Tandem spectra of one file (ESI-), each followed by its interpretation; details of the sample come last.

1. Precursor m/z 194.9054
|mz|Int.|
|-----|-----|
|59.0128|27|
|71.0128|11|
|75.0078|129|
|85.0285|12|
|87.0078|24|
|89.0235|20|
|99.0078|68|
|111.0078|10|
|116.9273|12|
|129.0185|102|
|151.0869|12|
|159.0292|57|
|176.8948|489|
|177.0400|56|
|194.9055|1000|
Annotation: Likely inorganic or metal-containing ion. A better scan would help confirm this. Confidence 0.78. The spectrum may be mixed. It comes off at 638 s. CE 30.

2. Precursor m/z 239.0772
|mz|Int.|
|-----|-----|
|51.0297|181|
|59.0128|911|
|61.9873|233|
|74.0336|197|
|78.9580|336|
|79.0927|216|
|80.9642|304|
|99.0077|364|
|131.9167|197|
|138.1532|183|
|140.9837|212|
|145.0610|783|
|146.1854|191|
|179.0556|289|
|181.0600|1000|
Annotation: Best ion formula, uncertain: C8H15O8-. Some main peaks are unassigned, so the spectrum may be mixed. It comes off at 639 s. CE 30.

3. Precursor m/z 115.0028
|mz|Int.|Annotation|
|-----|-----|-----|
|59.0127|63|C2H3O2-|
|71.0128|1000|C3H3O2-|
|71.0492|170||
|74.0238|171||
|89.0135|55||
|95.0565|47||
|96.0232|49||
|115.0027|135|precursor|
Annotation: Tentatively Fumaric acid, O=C(O)C=CC(=O)O (C4H4O4, [M-H]-). A better scan would help confirm this. Confidence 0.53. It comes off at 640 s. CE 30.
Chance of each structure for C4H4O4 [M-H]-: 0.53 Fumaric acid, O=C(O)C=CC(=O)O; 0.04 5,5-dihydroxyfuran-2-one, O=C1C=CC(O)(O)O1; 0.43 not listed

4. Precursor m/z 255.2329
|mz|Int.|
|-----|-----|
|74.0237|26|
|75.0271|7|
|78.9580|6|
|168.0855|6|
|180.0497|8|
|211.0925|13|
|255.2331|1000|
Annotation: Best ion formula, uncertain: C16H31O2-. It comes off at 643 s. CE 30.

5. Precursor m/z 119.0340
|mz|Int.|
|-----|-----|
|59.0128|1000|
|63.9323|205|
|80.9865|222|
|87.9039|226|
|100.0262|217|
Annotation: Possibly a dimer of the ion at 59.0128. Precursor loses C2H4O2 to 59.0128. It comes off at 643 s. CE 30.

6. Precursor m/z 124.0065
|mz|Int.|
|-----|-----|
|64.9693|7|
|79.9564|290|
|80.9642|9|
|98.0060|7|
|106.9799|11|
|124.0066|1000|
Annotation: Likely inorganic or metal-containing ion. Confidence 0.80. It comes off at 644 s. CE 30.

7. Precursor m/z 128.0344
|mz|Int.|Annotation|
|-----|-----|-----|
|82.0289|17|C4H4NO-|
|84.0443|7|C4H6NO-|
|85.0283|8|C4H5O2-|
|110.0429|5||
|128.0345|1000|precursor|
Annotation: Best ion formula, uncertain: C5H6NO3-. A better scan would help confirm this. Confidence 0.88. It comes off at 645 s. CE 30.

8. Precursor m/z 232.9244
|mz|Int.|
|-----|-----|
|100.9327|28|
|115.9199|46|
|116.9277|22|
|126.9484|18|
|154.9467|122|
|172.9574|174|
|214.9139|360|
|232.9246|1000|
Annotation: Likely inorganic or metal-containing ion. Confidence 0.80. It comes off at 645 s. CE 30.

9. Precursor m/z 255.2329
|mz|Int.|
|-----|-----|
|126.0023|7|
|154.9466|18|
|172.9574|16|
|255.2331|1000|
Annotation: The ion is C16H31O2-. It comes off at 646 s. CE 30.

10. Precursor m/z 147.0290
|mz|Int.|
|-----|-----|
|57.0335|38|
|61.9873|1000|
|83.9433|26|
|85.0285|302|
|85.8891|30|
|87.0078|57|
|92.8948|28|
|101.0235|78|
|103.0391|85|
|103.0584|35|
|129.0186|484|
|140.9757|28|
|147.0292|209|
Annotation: The ion is C5H7O5-. Some main peaks are unassigned, so the spectrum may be mixed. It comes off at 647 s. CE 30.

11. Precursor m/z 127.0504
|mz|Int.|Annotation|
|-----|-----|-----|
|56.9848|5||
|59.0128|13|C2H3O2-|
|67.0292|12|C3H3N2-|
|72.0081|47|C2H2NO2-|
|74.0239|46|C2H4NO2-|
|81.0450|12|C4H5N2-|
|82.0289|25|C4H4NO-|
|84.0445|26|C4H6NO-|
|84.9377|17||
|99.0557|7|C4H7N2O-|
|99.9249|77||
|107.0241|11||
|109.0398|54|C5H5N2O-|
|115.9198|13||
|117.8904|7||
|127.0505|1000|precursor|
Annotation: Best ion formula, uncertain: C5H7N2O2-. Confidence 0.89. It comes off at 648 s. CE 30.

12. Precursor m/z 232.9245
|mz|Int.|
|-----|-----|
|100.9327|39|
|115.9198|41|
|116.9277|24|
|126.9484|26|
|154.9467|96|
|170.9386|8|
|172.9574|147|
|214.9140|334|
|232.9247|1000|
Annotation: Likely inorganic or metal-containing ion. Confidence 0.80. It comes off at 649 s. CE 30.

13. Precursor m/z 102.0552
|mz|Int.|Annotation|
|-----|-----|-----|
|59.0127|9|C2H3O2-|
|84.0445|9|C4H6NO-|
|102.0551|1000|precursor|
Annotation: Ion C4H8NO2-, likely [M-H]- of C4H9NO2; structure open. A better scan would help confirm this. Confidence 0.86. It comes off at 649 s. CE 30.

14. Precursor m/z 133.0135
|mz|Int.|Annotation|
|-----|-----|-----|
|71.0128|328|C3H3O2-|
|72.9920|56|C2HO3-|
|89.0234|51|C3H5O3-|
|114.9229|20||
|115.0027|1000|C4H3O4-|
|133.0134|499|precursor|
Annotation: [M-H]- of C4H6O5; probably Malic acid, O=C(O)CC(O)C(=O)O or a near isomer. Confidence 0.82. It comes off at 649 s. CE 30.
Chance of each structure for C4H6O5 [M-H]-: 0.36 Malic acid, O=C(O)CC(O)C(=O)O; 0.09 2,3-dihydroxy-4-oxobutanoic acid, O=CC(O)C(O)C(=O)O; 0.08 2,4,4-trihydroxybut-3-enoic acid, O=C(O)C(O)C=C(O)O; 0.04 3,4,4-trihydroxybut-2-enoic acid, O=C(O)C=C(O)C(O)O; 0.43 not listed

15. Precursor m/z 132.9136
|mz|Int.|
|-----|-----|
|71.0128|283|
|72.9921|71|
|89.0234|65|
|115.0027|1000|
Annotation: No confident match or formula. The spectrum may be mixed. It comes off at 649 s. CE 30.

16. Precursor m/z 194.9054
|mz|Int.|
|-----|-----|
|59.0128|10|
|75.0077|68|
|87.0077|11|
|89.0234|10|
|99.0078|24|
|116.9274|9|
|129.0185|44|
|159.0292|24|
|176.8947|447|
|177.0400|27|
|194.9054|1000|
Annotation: Likely inorganic or metal-containing ion. A better scan would help confirm this. Confidence 0.78. It comes off at 649 s. CE 30.

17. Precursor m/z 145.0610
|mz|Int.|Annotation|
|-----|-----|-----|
|102.0552|1000|C4H8NO2-|
|109.0399|25||
|127.0505|84|C5H7N2O2-|
|128.0345|750|C5H6NO3-|
|145.0612|122|precursor|
Annotation: [M-H]- of C5H10N2O3, probably Glutamine, NC(=O)CCC(N)C(=O)O. Class: Carboxylic acids and derivatives. Confidence 0.83. It comes off at 650 s. CE 30.
Chance of each structure for C5H10N2O3 [M-H]-: 0.83 Glutamine, NC(=O)CCC(N)C(=O)O; 0.17 not listed

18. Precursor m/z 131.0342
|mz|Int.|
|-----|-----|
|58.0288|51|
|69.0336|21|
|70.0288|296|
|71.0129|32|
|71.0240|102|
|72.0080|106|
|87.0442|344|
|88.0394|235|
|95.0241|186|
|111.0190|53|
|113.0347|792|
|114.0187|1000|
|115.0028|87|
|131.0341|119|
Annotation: The ion is C5H7O4-. Some main peaks are unassigned, so the spectrum may be mixed. The spectrum may be mixed. It comes off at 650 s. CE 30.

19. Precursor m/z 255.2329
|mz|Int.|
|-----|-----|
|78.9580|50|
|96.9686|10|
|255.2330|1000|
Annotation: The ion is C16H31O2-. A better scan would help confirm this. It comes off at 650 s. CE 30.

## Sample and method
Organism or sample type: Mus musculus
Acquired on: Thermo Q Exactive HF-X Orbitrap
Preparation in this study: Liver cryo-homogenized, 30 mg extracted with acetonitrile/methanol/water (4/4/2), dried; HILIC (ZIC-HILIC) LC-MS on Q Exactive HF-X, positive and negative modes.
Method: HILIC negative mode
Material: Liver
Treatment: fasting 18 h
Extract: acetonitrile/methanol/water 4/4/2
Genotype: hepatic Pptc7 knockout
Title: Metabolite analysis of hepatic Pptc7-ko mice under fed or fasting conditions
